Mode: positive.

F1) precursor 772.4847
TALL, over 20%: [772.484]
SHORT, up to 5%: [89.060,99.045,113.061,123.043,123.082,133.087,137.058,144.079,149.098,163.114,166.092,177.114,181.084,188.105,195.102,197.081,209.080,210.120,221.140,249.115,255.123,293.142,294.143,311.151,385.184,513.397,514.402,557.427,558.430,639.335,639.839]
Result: By mass alone: 99.045 C5H7O2+, 89.060 C4H9O2+. No formula scored well. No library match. tR 10.3 min.

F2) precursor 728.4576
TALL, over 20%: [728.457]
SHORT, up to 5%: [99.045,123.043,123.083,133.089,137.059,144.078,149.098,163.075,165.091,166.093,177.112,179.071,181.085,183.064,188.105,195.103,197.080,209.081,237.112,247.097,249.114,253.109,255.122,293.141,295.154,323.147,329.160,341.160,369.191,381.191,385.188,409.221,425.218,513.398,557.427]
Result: Ranked ion formulas (unconfirmed): C38H66NO12+ (score 0.20, explains 96%). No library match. tR 10.3 min.

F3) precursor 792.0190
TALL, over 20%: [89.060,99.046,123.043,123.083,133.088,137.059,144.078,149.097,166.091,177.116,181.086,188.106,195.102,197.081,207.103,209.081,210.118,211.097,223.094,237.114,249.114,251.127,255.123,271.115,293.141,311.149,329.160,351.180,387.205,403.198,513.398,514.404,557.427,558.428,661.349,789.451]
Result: By mass alone: 149.097 C10H13O+, 99.046 C5H7O2+, 89.060 C4H9O2+. No formula scored well. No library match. tR 10.3 min.

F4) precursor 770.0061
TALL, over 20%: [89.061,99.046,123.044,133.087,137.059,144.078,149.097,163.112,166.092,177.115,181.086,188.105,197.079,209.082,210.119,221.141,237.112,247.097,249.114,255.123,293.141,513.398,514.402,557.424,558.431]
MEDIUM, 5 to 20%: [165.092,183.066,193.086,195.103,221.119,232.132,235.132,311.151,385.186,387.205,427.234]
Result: By mass alone: 99.046 C5H7O2+, 89.061 C4H9O2+. No formula scored well. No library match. tR 10.3 min.

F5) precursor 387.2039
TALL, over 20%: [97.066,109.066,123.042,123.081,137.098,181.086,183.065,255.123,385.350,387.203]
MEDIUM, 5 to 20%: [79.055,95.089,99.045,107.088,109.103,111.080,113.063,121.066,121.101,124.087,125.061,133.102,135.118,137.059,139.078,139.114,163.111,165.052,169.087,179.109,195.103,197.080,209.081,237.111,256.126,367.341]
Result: By mass alone: 135.118 C10H15+, 133.102 C10H13+, 109.066 C7H9O+, 99.045 C5H7O2+, 97.066 C6H9O+, 79.055 C6H7+. No formula scored well. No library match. tR 10.6 min.

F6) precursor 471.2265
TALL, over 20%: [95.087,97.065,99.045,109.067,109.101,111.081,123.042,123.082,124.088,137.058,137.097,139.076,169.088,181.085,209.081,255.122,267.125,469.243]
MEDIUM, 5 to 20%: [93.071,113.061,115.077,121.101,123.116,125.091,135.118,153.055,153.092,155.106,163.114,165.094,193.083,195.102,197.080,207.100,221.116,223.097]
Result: By mass alone: 135.118 C10H15+, 121.101 C9H13+, 115.077 C6H11O2+, 113.061 C6H9O2+, 109.101 C8H13+, 99.045 C5H7O2+, 95.087 C7H11+, 93.071 C7H9+. No formula scored well. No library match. tR 11.4 min.

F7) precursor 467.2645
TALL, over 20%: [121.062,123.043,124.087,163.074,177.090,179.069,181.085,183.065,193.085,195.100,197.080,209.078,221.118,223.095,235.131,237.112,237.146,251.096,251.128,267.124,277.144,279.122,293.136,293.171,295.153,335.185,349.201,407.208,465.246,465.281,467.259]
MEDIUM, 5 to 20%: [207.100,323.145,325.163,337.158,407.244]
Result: Mass differences fit C2H4O2 to 407.244. No formula scored well. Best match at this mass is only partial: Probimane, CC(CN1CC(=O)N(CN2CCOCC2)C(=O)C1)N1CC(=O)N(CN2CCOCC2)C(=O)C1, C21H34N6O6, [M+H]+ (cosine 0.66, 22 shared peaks). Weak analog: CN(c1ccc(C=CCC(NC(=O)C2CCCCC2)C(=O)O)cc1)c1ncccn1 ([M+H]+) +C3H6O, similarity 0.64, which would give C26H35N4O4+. tR 12.3 min.

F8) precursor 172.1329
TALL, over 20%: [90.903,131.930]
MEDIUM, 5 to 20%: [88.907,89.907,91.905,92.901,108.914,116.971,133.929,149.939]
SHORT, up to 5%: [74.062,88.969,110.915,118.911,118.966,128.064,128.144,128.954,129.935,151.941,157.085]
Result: Tentative composition C9H18NO2+. Some main peaks are unassigned, so the spectrum may be mixed. tR 13.2 min.

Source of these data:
Sample origin: Homo sapiens
MS platform: maXis
Preparation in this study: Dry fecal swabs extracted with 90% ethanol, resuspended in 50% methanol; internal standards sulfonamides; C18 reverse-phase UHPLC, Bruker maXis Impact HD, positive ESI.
Sample: method: C18 RP-UHPLC, positive ESI, Bruker maXis Impact HD; extract: 90% ethanol, resuspended in 50% methanol; material: feces (swab extract)
Project: feeding study
Keywords: human, fecal, swab wash test
